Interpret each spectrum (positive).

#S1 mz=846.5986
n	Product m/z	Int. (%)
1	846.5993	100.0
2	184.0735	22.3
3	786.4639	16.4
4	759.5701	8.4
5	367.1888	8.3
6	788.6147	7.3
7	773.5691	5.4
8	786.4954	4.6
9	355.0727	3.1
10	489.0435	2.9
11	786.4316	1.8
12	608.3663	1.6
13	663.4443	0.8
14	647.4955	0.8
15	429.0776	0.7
Best ion formula, uncertain: C49H85NO8P+. Observed at 394 s.
Assigned peaks: 846.5993: precursor | 773.5691: C46H80NO6P+• | 759.5701: C46H80O6P+ (C3H5NO2 lost) | 355.0727: C19H16O5P+ | 184.0735: C5H15NO4P+

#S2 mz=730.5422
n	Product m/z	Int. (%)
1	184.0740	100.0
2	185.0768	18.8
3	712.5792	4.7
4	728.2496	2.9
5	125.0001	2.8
Best ion formula, uncertain: C40H77NO8P+. Class: Glycerophospholipids. Observed at 362 s.
Assigned peaks: 184.0740: C5H15NO4P+

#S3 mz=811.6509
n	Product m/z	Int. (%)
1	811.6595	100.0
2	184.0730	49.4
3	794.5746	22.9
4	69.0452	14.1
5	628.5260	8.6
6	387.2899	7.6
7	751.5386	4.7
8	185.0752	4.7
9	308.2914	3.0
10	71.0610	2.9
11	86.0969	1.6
Low-mass fragments fit 71.0610 C3H7N2+, 69.0452 C3H5N2+. Formula: undetermined. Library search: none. Observed at 518 s.

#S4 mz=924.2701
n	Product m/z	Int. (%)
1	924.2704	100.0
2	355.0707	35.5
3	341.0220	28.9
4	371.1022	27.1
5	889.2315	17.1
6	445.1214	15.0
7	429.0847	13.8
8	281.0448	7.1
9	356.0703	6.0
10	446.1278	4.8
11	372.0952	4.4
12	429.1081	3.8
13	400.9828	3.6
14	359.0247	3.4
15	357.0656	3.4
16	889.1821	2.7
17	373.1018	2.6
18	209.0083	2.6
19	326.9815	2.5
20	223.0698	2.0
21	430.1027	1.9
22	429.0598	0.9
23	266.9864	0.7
Likely siloxane background ion. Observed at 503 s.

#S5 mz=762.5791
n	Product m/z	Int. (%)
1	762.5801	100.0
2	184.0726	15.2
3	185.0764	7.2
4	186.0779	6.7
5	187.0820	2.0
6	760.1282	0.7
Best ion formula, uncertain: C43H82NNaO6P+. This ion alone may not settle the call. Observed at 375 s.

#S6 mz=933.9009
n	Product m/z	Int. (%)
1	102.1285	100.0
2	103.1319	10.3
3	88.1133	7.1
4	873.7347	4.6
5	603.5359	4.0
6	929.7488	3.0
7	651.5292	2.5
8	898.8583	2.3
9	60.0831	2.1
Low-mass fragments fit 102.1285 C6H16N+, 88.1133 C5H14N+. Formula: undetermined. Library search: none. Observed at 627 s.

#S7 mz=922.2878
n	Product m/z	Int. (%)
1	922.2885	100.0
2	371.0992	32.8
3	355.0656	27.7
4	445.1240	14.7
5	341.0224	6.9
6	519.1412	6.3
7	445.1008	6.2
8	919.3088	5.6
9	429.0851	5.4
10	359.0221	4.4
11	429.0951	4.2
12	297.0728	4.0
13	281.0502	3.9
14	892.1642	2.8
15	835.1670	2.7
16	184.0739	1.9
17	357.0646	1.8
Likely siloxane background ion. Observed at 503 s.

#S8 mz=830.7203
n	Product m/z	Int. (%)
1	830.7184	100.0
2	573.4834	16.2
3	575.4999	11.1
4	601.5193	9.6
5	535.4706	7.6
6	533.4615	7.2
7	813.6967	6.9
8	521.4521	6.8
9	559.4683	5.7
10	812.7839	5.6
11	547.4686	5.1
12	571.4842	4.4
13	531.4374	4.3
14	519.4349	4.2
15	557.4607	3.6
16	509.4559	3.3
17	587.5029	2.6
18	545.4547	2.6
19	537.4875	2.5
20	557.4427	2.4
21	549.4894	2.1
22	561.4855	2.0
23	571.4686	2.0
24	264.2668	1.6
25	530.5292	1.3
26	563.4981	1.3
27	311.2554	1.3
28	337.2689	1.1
Ion formula C52H96NO6+; adduct and structure open. This scan alone may not settle the call. Observed at 596 s.

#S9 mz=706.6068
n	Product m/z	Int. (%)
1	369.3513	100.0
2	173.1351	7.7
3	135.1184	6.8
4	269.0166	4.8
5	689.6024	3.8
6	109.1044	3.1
Probably CE 20:4;O, C47H76O3, as [M+NH4]+. This scan alone may not settle the call. Observed at 591 s.
Assigned peaks: 369.3513: C27H45+

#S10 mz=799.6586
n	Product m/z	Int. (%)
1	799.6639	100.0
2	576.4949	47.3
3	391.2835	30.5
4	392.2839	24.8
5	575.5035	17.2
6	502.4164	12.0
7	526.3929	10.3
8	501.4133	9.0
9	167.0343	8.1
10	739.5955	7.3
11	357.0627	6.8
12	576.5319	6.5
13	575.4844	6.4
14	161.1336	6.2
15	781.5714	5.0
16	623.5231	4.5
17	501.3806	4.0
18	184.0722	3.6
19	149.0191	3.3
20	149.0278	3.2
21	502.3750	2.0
Best ion formula, uncertain: C50H88NO6+. The selected precursor is its M+1 isotope peak. Observed at 565 s.

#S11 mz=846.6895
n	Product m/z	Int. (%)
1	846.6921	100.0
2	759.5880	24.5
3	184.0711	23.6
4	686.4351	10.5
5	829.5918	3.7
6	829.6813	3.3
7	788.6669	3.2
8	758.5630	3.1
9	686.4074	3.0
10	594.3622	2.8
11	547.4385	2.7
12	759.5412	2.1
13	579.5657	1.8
Likely formula C48H96NO8P ([M+H]+, ion C48H97NO8P+). Observed at 528 s.

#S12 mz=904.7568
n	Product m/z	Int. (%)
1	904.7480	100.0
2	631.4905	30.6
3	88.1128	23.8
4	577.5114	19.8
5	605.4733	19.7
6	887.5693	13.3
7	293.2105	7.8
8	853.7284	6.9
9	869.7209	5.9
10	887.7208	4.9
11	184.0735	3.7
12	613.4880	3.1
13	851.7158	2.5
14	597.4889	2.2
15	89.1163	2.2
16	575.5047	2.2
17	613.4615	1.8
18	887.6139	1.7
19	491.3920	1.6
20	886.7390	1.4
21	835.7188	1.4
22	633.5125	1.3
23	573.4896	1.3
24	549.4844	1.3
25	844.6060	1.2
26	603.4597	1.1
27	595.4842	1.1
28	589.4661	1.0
Mass differences fit H2O + NH3 to 869.7209. Low-mass fragments fit 88.1128 C5H14N+. Formula: undetermined. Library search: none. Observed at 544 s.

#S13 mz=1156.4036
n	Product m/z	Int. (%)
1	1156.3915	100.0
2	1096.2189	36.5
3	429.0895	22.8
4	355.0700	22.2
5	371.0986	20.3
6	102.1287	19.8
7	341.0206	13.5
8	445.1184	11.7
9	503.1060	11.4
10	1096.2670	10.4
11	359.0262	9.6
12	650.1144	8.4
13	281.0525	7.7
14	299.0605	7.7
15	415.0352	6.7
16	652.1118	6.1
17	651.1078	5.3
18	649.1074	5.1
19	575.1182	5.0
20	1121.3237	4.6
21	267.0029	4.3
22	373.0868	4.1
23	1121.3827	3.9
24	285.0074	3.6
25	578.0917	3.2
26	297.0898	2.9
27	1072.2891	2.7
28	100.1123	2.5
Low-mass fragments fit 102.1287 C6H16N+, 100.1123 C6H14N+. Formula: undetermined. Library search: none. Observed at 460 s.

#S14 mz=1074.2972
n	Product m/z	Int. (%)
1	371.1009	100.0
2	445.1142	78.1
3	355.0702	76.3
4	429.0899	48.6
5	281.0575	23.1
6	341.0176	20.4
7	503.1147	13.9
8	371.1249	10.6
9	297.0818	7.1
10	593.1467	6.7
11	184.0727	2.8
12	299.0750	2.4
Likely siloxane background ion. Observed at 386 s.

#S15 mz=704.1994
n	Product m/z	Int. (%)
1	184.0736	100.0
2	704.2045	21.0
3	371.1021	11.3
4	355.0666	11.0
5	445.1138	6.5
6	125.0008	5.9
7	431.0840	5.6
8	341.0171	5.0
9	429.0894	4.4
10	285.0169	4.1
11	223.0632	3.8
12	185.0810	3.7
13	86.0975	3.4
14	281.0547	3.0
Candidate ion formulas, none certain: C27H39NNaO19+ 0.15. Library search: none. Observed at 364 s.

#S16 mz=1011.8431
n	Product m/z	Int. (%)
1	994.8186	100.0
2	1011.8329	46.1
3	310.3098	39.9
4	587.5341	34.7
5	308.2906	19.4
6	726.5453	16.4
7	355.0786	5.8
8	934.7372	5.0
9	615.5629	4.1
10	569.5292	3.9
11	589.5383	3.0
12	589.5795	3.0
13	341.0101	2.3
Likely formula C59H112NO8P ([M+NH4]+, ion C59H116N2O8P+). Observed at 541 s.
Assigned peaks: 994.8186: C59H113NO8P+ (NH3 lost) | 726.5453: C41H77NO7P+ | 310.3098: C20H40NO+
Possible structures for C59H112NO8P [M+NH4]+ (probability): CCCCCC=CCC=CCCCCCCCC(=O)OC(COCCCCCCCCCCCCCCCCCC)COP(=O)(O)OCCNC(=O)CCCCCCCC=CCCCCCCCC (27%) | not listed (73%)

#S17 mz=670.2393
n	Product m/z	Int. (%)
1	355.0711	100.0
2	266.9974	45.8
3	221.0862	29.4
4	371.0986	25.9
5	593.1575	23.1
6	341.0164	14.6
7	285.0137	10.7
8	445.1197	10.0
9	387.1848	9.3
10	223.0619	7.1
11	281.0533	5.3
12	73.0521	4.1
Likely siloxane background ion. Observed at 362 s.

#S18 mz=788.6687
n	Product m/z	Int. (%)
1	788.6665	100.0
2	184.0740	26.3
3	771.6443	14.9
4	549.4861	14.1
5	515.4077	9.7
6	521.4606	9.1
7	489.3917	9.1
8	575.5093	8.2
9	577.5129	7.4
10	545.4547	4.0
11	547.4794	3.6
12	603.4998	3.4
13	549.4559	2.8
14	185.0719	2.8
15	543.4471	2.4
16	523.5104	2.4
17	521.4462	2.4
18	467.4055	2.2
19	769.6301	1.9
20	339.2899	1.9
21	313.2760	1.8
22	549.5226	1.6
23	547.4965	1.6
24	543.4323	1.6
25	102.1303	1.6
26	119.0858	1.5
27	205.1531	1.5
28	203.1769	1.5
Mass differences fit NH3 to 771.6443. Low-mass fragments fit 119.0858 C9H11+. Formula: undetermined. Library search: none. Observed at 578 s.

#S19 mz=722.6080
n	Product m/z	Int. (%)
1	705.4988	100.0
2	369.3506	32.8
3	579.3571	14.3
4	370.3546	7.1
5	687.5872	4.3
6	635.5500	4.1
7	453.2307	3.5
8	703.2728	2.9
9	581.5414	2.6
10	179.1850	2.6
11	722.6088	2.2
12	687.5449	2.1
Ion formula C47H80NO4+; adduct and structure open. This scan alone may not settle the call. Much of the strong signal is not assigned to this ion. Observed at 531 s.

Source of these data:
Run type: pooled QC
Project: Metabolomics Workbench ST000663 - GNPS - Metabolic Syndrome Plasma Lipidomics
